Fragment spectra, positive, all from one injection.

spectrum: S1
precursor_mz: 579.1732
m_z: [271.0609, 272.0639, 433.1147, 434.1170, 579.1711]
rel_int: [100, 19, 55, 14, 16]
ion: ["C15H11O5+", null, "C21H21O10+", null, "C27H31O14+ precursor"]
Assignment: [M+H]+ of C27H30O14; a weak lead is Isorhoifolin, CC1OC(OCC2OC(Oc3cc(O)c4c(=O)cc(-c5ccc(O)cc5)oc4c3)C(O)C(O)C2O)C(O)C(O)C1O or something close to it. Retention 159 s.
Possible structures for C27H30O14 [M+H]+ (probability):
- Isorhoifolin, CC1OC(OCC2OC(Oc3cc(O)c4c(=O)cc(-c5ccc(O)cc5)oc4c3)C(O)C(O)C2O)C(O)C(O)C1O (0.68)
- not listed (0.32)

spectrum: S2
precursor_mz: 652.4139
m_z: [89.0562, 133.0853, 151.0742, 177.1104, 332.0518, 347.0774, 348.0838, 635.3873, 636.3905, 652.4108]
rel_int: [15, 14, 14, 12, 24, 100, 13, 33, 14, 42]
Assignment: Ion formula probably C28H62NO15+. A better scan would help confirm this. Retention 159 s.

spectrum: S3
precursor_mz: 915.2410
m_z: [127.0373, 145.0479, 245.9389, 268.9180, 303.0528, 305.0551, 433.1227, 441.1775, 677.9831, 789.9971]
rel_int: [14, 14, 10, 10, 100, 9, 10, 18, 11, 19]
ion: ["C6H7O3+", "C6H9O4+", null, null, "C8H15O12+", null, null, "C21H29O10+", null, null]
Assignment: C39H47O25+; most likely C39H50O27 as [M+H-2H2O]+. No structure assigned. Likely class: Flavonoids. Retention 157 s.

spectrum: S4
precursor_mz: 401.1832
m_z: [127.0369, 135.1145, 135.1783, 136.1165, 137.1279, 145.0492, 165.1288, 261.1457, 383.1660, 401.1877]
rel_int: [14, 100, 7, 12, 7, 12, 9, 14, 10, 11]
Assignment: Composition C19H29O9+; not identified further. A better scan would help confirm this. Much of the strong signal is not assigned to this ion. Retention 162 s.

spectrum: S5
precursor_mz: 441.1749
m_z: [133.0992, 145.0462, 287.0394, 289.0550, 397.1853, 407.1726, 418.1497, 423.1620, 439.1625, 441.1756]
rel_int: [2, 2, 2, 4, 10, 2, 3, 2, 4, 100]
ion: [null, "C4H10NaO4+", "C11H11O9+", "C11H13O9+", "C18H30NaO8+ (CO2 lost)", null, null, "C19H28NaO9+ (H2O lost)", null, "C19H30NaO10+ precursor"]
Assignment: Ion formula probably C19H30NaO10+. A better scan would help confirm this. Retention 158 s.

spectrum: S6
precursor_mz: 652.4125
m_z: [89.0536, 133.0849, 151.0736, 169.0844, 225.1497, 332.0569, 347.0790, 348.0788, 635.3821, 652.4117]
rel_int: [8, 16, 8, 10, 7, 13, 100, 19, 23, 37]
ion: [null, "C6H13O3+ (*CCOCCOCCO)", "C9H11O2+", "C9H13O3+", null, null, "C10H19O13+", null, "C28H59O15+ (NH3 lost)", "C28H62NO15+ precursor"]
Assignment: Likely HO-PEG14-OH, OCCOCCOCCOCCOCCOCCOCCOCCOCCOCCOCCOCCOCCOCCO (C28H58O15, [M+NH4]+). A better scan would help confirm this. Retention 158 s.
Possible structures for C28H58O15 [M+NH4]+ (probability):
- HO-PEG14-OH, OCCOCCOCCOCCOCCOCCOCCOCCOCCOCCOCCOCCOCCOCCO (0.78)
- not listed (0.22)

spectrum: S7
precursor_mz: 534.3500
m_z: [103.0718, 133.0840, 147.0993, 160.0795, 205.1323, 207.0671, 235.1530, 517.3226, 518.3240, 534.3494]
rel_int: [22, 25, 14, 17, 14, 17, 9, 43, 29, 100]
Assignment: Ion formula probably C23H52NO12+. A better scan would help confirm this. Retention 159 s.

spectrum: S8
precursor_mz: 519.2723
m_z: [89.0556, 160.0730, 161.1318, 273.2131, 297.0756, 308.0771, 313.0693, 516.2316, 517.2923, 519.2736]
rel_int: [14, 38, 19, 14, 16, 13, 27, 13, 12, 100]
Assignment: Ion formula probably C27H39N2O8+. A better scan would help confirm this. Retention 157 s.

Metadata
Sample origin: Citrus sinensis
Acquired on: maXis 4G
Sample metadata: extract: ethanol (100%); material: leaf
Data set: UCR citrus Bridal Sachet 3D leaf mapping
Keywords: citrus, orange, HLB, greening, leaf
